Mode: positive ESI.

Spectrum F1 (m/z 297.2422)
153.126 300 = C10H17O+ loss of C8H16O2
169.156 197 = C11H21O+ loss of C7H12O2
183.135 999
184.141 122
233.225 132 = C17H29+ loss of CH2O2 + H2O
251.237 529 = C17H31O+ loss of CH2O2
252.240 140
279.231 912 = C18H31O2+ loss of H2O
280.233 169
297.238 191 = C18H33O3+ (precursor)
Call: C18H33O3+; most likely C18H32O3 as [M+H]+. No structure assigned. Eluted at 4.7 min.

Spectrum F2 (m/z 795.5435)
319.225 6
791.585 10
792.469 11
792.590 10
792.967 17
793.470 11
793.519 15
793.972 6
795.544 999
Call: Best ion formula, uncertain: C39H80NaO14+. Another ion of the same compound would help confirm this. Eluted at 4.8 min.

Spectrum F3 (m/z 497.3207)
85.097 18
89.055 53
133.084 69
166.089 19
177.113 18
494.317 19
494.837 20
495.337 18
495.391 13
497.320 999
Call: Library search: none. Formula: undetermined. Eluted at 4.8 min.

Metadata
Species: Homo sapiens
MS platform: maXis
Clinical group: healthy
Material: skin
Dataset: DrugMetabolism
Accession: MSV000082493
